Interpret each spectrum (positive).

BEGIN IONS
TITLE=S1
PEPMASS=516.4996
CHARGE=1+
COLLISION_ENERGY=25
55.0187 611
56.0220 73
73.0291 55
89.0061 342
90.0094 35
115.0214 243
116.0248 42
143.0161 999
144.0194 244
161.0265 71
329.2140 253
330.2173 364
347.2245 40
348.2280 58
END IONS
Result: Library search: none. No formula scored well. Small ions: 73.0291 C3H5O2+, 55.0187 C3H3O+.

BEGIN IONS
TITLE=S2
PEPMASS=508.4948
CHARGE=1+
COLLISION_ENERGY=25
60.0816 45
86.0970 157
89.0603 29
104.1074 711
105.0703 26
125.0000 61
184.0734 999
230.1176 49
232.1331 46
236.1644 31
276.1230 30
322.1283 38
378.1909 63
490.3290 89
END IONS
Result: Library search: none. No formula scored well. Small ions: 104.1074 C5H14NO+, 86.0970 C5H12N+. Commonly read as 104.1074 (choline), though other structures fit.

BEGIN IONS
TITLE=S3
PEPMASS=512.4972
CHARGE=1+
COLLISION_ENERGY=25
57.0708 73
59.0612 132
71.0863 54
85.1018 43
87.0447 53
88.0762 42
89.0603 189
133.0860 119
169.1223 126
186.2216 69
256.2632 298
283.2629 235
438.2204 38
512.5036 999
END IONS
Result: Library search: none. No formula scored well. Small ions: 89.0603 C4H9O2+, 88.0762 C4H10NO+, 87.0447 C4H7O2+, 85.1018 C6H13+, 71.0863 C5H11+, 59.0612 C2H7N2+. Commonly read as 89.0603 (polyethylene glycol unit), though other structures fit.

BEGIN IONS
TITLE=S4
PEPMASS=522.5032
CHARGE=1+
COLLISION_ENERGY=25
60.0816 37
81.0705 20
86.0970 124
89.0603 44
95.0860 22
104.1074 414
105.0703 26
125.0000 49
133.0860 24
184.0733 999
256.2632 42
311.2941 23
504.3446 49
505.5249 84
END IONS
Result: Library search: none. No formula scored well. Small ions: 104.1074 C5H14NO+, 86.0970 C5H12N+. Commonly read as 104.1074 (choline), though other structures fit.

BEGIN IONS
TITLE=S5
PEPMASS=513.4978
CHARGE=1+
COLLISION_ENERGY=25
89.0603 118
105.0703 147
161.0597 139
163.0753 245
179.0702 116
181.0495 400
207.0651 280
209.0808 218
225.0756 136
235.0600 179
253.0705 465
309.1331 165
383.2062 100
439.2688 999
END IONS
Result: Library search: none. No formula scored well. Small ions: 105.0703 C8H9+, 89.0603 C4H9O2+.

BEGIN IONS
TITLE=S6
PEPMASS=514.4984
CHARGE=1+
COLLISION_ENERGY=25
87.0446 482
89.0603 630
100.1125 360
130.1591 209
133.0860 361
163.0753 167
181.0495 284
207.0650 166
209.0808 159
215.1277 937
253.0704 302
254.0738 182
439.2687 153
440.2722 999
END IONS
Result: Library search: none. No formula scored well. Small ions: 100.1125 C6H14N+, 89.0603 C4H9O2+, 87.0446 C4H7O2+. Commonly read as 89.0603 (polyethylene glycol unit), though other structures fit.

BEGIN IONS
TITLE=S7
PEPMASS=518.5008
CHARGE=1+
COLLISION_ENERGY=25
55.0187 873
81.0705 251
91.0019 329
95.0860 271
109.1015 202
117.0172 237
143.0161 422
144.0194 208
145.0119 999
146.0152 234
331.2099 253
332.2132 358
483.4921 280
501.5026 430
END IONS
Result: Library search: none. No formula scored well. Small ions: 109.1015 C8H13+, 95.0860 C7H11+, 81.0705 C6H9+.

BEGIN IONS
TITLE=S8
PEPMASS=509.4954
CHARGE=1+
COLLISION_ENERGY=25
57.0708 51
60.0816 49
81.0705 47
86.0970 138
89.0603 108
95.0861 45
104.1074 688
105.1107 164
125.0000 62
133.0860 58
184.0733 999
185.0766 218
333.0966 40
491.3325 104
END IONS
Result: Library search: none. No formula scored well. Small ions: 104.1074 C5H14NO+, 89.0603 C4H9O2+, 86.0970 C5H12N+, 57.0708 C4H9+. Commonly read as 104.1074 (choline), though other structures fit.

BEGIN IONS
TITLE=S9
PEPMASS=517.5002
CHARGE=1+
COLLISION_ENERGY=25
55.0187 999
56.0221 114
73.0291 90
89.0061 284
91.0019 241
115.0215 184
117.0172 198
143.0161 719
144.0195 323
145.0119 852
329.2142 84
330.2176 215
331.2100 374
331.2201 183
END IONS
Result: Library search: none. No formula scored well. Small ions: 73.0291 C3H5O2+.

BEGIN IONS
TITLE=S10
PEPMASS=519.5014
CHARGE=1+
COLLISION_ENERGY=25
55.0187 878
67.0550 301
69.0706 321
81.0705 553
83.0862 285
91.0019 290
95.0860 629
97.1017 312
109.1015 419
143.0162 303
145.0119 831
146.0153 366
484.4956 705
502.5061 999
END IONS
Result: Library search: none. No formula scored well. Small ions: 109.1015 C8H13+, 97.1017 C7H13+, 95.0860 C7H11+, 83.0862 C6H11+, 81.0705 C6H9+, 69.0706 C5H9+, 67.0550 C5H7+.

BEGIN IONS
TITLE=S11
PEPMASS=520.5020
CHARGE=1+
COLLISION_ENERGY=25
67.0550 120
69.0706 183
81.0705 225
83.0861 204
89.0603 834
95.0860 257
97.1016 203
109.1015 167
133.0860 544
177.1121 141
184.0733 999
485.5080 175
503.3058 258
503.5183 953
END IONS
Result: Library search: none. No formula scored well. Small ions: 109.1015 C8H13+, 97.1016 C7H13+, 95.0860 C7H11+, 89.0603 C4H9O2+, 83.0861 C6H11+, 81.0705 C6H9+, 69.0706 C5H9+, 67.0550 C5H7+. Commonly read as 89.0603 (polyethylene glycol unit), though other structures fit.

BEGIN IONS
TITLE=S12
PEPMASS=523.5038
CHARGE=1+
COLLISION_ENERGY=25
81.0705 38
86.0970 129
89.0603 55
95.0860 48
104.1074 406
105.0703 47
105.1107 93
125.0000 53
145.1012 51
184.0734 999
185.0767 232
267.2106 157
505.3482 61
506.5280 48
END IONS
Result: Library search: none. No formula scored well. Small ions: 104.1074 C5H14NO+, 89.0603 C4H9O2+, 86.0970 C5H12N+. Commonly read as 104.1074 (choline), though other structures fit.

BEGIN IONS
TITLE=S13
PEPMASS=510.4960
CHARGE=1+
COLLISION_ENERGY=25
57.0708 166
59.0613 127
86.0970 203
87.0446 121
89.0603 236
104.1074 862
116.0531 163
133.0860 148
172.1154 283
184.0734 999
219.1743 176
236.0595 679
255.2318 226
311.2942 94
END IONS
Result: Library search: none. No formula scored well. Small ions: 104.1074 C5H14NO+, 89.0603 C4H9O2+, 87.0446 C4H7O2+, 86.0970 C5H12N+, 59.0613 C2H7N2+. Commonly read as 104.1074 (choline), 89.0603 (polyethylene glycol unit), though other structures fit.

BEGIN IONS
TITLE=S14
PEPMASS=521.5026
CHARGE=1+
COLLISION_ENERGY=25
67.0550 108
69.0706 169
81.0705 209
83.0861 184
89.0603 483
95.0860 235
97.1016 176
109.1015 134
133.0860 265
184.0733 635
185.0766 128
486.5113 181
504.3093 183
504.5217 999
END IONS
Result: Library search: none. No formula scored well. Small ions: 109.1015 C8H13+, 97.1016 C7H13+, 95.0860 C7H11+, 89.0603 C4H9O2+, 83.0861 C6H11+, 81.0705 C6H9+, 69.0706 C5H9+, 67.0550 C5H7+. Commonly read as 89.0603 (polyethylene glycol unit), though other structures fit.

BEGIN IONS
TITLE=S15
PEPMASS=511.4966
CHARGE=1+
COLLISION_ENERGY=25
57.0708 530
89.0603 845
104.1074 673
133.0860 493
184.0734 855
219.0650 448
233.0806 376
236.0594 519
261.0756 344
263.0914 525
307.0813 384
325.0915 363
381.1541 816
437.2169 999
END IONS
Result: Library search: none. No formula scored well. Small ions: 104.1074 C5H14NO+, 89.0603 C4H9O2+. Commonly read as 104.1074 (choline), 89.0603 (polyethylene glycol unit), though other structures fit.

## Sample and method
Organism or sample type: Mus musculus
Mass spectrometer: Thermo Q Exactive Plus Orbitrap
Preparation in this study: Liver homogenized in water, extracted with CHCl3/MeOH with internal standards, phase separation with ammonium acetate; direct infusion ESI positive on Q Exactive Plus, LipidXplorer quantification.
Time: 12 weeks
Dose: 100 mg/kg body weight weekly
Treatment: 50 nm polystyrene nanoplastic
Material: liver
Sample metadata: chromatography: None (Direct infusion)
Study: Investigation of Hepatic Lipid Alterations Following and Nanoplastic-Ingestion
